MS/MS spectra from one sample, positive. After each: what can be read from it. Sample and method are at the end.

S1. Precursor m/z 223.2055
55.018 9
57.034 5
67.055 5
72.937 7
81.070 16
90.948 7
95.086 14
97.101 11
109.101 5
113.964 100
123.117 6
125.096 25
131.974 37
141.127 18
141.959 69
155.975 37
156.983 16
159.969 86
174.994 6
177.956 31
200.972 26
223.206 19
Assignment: C15H27O+; most likely C15H26O as [M+H]+. No structure assigned. Much of the strong signal is not assigned to this ion. Eluted at 6.1 min.

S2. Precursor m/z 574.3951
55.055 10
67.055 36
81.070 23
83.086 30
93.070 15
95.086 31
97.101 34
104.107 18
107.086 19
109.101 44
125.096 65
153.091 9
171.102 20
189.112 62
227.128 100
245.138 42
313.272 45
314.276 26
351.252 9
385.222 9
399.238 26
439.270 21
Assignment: Fragments with one fitting formula: 171.102 C9H15O3+, 109.101 C8H13+, 107.086 C8H11+, 104.107 C5H14NO+, 97.101 C7H13+, 95.086 C7H11+, 93.070 C7H9+, 83.086 C6H11+, 81.070 C6H9+, 67.055 C5H7+, 55.055 C4H7+. Possible markers: 104.107 (choline). Eluted at 6.1 min.

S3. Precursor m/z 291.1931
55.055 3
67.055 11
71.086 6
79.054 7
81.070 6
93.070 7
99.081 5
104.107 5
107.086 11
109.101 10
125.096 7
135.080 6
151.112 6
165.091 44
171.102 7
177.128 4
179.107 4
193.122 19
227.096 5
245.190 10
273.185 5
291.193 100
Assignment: Fragments with one fitting formula: 171.102 C9H15O3+, 151.112 C10H15O+, 125.096 C8H13O+, 109.101 C8H13+, 107.086 C8H11+, 104.107 C5H14NO+, 99.081 C6H11O+, 93.070 C7H9+, 81.070 C6H9+, 79.054 C6H7+, 71.086 C5H11+, 67.055 C5H7+, 55.055 C4H7+. Eluted at 6.2 min.

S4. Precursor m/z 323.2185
55.968 5
67.055 8 C5H7+
69.070 6 C5H9+
71.086 6 C5H11+
79.055 8 C6H7+
81.070 14 C6H9+
93.070 14 C7H9+
95.086 27 C7H11+
99.081 7 C6H11O+
107.085 7 C8H11+
109.101 7 C8H13+
121.101 11 C9H13+
125.867 6
151.112 8 C10H15O+
193.122 6
291.195 8
323.220 100 C17H32NaO4+ precursor
Assignment: Tentative composition C17H32NaO4+. This ion alone may not settle the call. Eluted at 6.1 min.

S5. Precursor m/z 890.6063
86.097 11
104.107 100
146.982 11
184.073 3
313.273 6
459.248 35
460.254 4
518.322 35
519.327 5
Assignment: Fragments with one fitting formula: 104.107 C5H14NO+, 86.097 C5H12N+. Possible markers: 104.107 (choline). Eluted at 6.2 min.

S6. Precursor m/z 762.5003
67.055 12 C5H7+
81.070 8 C6H9+
83.086 7 C6H11+
93.070 7 C7H9+
97.101 38 C7H13+
107.085 13 C8H11+
109.101 15 C8H13+
125.096 61 C8H13O+
153.091 9 C9H13O2+
171.102 11 C9H15O3+
184.074 7
189.112 50 C9H17O4+
227.128 100 C12H19O4+
228.131 7
245.138 11 C12H21O5+
277.217 12 C18H29O2+
381.227 4 C21H33O6+
397.223 23 C21H33O7+
399.238 32 C21H35O7+
415.233 24 C21H35O8+
439.271 13 C24H39O7+
521.347 10
Assignment: C39H72NO13+; most likely C39H68O13 as [M+NH4]+. No structure assigned. Eluted at 6.0 min.

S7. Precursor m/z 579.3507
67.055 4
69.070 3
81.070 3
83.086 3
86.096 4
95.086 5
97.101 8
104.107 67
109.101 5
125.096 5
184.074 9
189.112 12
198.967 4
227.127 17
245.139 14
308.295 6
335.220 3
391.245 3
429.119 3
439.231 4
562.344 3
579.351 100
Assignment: Fragments with one fitting formula: 125.096 C8H13O+, 109.101 C8H13+, 104.107 C5H14NO+, 97.101 C7H13+, 95.086 C7H11+, 86.096 C5H12N+, 83.086 C6H11+, 67.055 C5H7+. Possible markers: 104.107 (choline). Eluted at 6.3 min.

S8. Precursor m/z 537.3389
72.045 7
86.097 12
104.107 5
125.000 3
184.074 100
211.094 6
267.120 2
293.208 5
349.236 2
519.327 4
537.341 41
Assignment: Fragments with one fitting formula: 104.107 C5H14NO+, 86.097 C5H12N+, 72.045 C3H6NO+. Eluted at 6.3 min.

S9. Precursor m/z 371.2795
57.070 64 C4H9+
67.055 60 C5H7+
69.070 38 C5H9+
71.086 17 C5H11+
81.070 93 C6H9+
83.086 20 C6H11+
93.070 24 C7H9+
95.086 100 C7H11+
99.081 22 C6H11O+
107.085 27 C8H11+
109.101 73 C8H13+
119.049 16 C8H7O+
121.101 26 C9H13+
123.117 35 C9H15+
127.112 29 C8H15O+
135.117 41 C10H15+
139.112 17 C9H15O+
153.128 27 C10H17O+
169.122 94 C10H17O2+
183.138 19 C11H19O2+
279.232 87 C18H31O2+
353.269 95 C21H37O4+
Assignment: A weak lead: MG 18:2;O, C21H38O5, [M+H]+. Eluted at 6.4 min.

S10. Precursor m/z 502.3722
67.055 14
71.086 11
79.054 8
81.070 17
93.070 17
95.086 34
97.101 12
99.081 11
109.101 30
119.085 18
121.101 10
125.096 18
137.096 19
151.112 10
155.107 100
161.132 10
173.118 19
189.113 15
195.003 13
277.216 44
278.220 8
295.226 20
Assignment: Fragments with one fitting formula: 173.118 C9H17O3+, 161.132 C12H17+, 155.107 C9H15O2+, 151.112 C10H15O+, 125.096 C8H13O+, 121.101 C9H13+, 119.085 C9H11+, 109.101 C8H13+, 99.081 C6H11O+, 97.101 C7H13+, 95.086 C7H11+, 93.070 C7H9+, 81.070 C6H9+, 79.054 C6H7+, 71.086 C5H11+, 67.055 C5H7+. Eluted at 6.1 min.

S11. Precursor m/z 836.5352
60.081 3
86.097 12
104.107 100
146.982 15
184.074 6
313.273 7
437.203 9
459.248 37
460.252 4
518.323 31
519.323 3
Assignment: Fragments with one fitting formula: 104.107 C5H14NO+, 86.097 C5H12N+. Possible markers: 104.107 (choline). Eluted at 6.3 min.

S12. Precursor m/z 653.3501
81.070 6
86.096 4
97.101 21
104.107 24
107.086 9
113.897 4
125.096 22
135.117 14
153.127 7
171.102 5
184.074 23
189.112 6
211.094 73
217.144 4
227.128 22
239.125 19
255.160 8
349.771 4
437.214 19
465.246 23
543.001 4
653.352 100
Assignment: Fragments with one fitting formula: 171.102 C9H15O3+, 135.117 C10H15+, 125.096 C8H13O+, 107.086 C8H11+, 104.107 C5H14NO+, 97.101 C7H13+, 86.096 C5H12N+, 81.070 C6H9+. Possible markers: 104.107 (choline). Eluted at 6.0 min.

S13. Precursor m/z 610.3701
86.097 9 C5H12N+
104.107 7 C5H14NO+
125.096 2
184.073 100 C5H15NO4P+
185.076 2
227.128 2
313.174 46
314.177 17
315.191 12
332.143 2
341.207 14
Assignment: A weak lead: PC 21:1;O2, C29H56NO10P, [M+H]+. Eluted at 6.3 min.

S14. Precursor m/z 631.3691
67.055 18 C5H7+
79.054 7 C6H7+
81.070 8 C6H9+
83.086 10 C6H11+
93.070 7 C7H9+
97.101 36 C7H13+
107.086 9 C8H11+
125.096 57 C8H13O+
135.117 24 C10H15+
153.091 16 C9H13O2+
153.127 17 C10H17O+
163.111 7 C11H15O+
171.102 7 C9H15O3+
189.112 53 C9H17O4+
217.144 20 C11H21O4+
227.128 100 C12H19O4+
255.159 36 C14H23O4+
397.222 19 C21H33O7+
409.261 8 C23H37O6+
415.232 30 C21H35O8+
425.255 31 C23H37O7+
443.263 27 C23H39O8+
Assignment: Tentative composition C32H55O12+. Eluted at 6.0 min.

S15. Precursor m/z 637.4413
62.982 8
323.196 16 C17H27N2O4+
341.207 100 C17H29N2O5+
342.210 11
Assignment: Tentative composition C35H61N2O8+. This ion alone may not settle the call. Eluted at 6.3 min.

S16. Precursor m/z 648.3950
55.055 8 C4H7+
67.055 9 C5H7+
69.070 9 C5H9+
81.070 8 C6H9+
83.086 12 C6H11+
97.101 47 C7H13+
107.086 17 C8H11+
125.096 65 C8H13O+
135.117 28 C10H15+
153.091 17 C9H13O2+
153.127 22 C10H17O+
171.101 13 C9H15O3+
189.112 58 C9H17O4+
217.144 29 C11H21O4+
227.128 100 C12H19O4+
245.138 9 C12H21O5+
255.159 55 C14H23O4+
397.222 21 C21H33O7+
415.233 33 C21H35O8+
425.254 45 C23H37O7+
443.264 42 C23H39O8+
595.348 9 C32H51O10+
Assignment: Tentative composition C32H58NO12+. Eluted at 6.0 min.

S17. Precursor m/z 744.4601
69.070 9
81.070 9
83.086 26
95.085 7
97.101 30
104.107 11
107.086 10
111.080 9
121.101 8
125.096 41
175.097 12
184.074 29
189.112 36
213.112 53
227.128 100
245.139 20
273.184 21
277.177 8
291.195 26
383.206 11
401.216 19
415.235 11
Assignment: Fragments with one fitting formula: 125.096 C8H13O+, 121.101 C9H13+, 107.086 C8H11+, 104.107 C5H14NO+, 97.101 C7H13+, 95.085 C7H11+, 83.086 C6H11+, 81.070 C6H9+, 69.070 C5H9+. Eluted at 6.3 min.

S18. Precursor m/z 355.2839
55.055 25 C4H7+
67.055 63 C5H7+
69.070 36 C5H9+
81.070 98 C6H9+
83.086 40 C6H11+
93.070 55 C7H9+
95.086 100 C7H11+
97.101 27 C7H13+
103.075 35 C5H11O2+
107.086 35 C8H11+
109.101 57 C8H13+
119.086 37 C9H11+
121.101 46 C9H13+
123.116 33 C9H15+
133.101 28 C10H13+
135.117 34 C10H15+
161.133 28 C12H17+
163.148 24 C12H19+
245.226 40 C18H29+
263.236 35 C18H31O+
337.177 34
337.274 26 C21H37O3+
Assignment: C21H39O4+; most likely C21H38O4 as [M+H]+. No structure assigned. Eluted at 6.0 min.

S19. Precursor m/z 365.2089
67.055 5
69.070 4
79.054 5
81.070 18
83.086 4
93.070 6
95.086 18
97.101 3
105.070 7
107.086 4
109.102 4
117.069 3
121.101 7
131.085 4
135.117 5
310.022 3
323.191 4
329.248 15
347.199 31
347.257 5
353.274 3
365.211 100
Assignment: Precursor loses H2O to 347.199. Formula candidates: C24H29O3+, score 0.61; C22H30NaO3+, score 0.14. Assuming C24H29O3+: fragments: 347.199 C24H27O2+, 135.117 C10H15+, 131.085 C10H11+, 121.101 C9H13+, 117.069 C9H9+, 109.102 C8H13+, 107.086 C8H11+, 105.070 C8H9+, 97.101 C7H13+, 95.086 C7H11+, 93.070 C7H9+, 83.086 C6H11+, 81.070 C6H9+, 79.054 C6H7+, 69.070 C5H9+, 67.055 C5H7+. Eluted at 6.3 min.

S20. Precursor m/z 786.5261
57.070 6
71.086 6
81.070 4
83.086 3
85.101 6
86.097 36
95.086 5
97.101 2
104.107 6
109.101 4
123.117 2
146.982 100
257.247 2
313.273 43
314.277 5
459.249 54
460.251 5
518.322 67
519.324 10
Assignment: Fragments with one fitting formula: 104.107 C5H14NO+, 95.086 C7H11+, 86.097 C5H12N+, 85.101 C6H13+, 71.086 C5H11+, 57.070 C4H9+. Eluted at 6.1 min.

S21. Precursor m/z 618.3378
57.071 4
67.055 4
71.086 4
81.070 4 C6H9+
86.097 98 C5H12N+
93.070 4
95.086 5 C7H11+
97.101 4 C7H13+
104.107 32 C5H14NO+
107.086 4 C8H11+
146.982 100 C2H5NaO4P+
148.004 4
163.016 4
184.074 20
189.112 5 C9H17O4+
227.129 4
435.272 97
436.277 12
441.237 19 C21H39NaO6P+
559.267 68 C25H45NaO10P+
560.268 13
618.340 35 C28H54NNaO10P+ precursor
Assignment: A weak lead: PC 20:1;O2, C28H54NO10P, [M+Na]+. Eluted at 6.4 min.

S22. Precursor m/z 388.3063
57.070 9 C4H9+
67.055 19 C5H7+
69.070 27 C5H9+
81.070 33 C6H9+
83.086 12 C6H11+
93.070 16 C7H9+
95.086 31 C7H11+
97.101 9 C7H13+
107.086 15 C8H11+
109.101 19 C8H13+
121.101 26 C9H13+
123.117 9 C9H15+
135.117 22 C10H15+
149.133 9 C11H17+
153.127 34 C10H17O+
183.138 22 C11H19O2+
233.227 14
251.237 12 C17H31O+
261.221 19 C18H29O+
279.231 44 C18H31O2+
353.269 100 C21H37O4+
354.271 12
Assignment: Probably MG 18:2;O, C21H38O5, as [M+NH4]+. Eluted at 6.4 min.
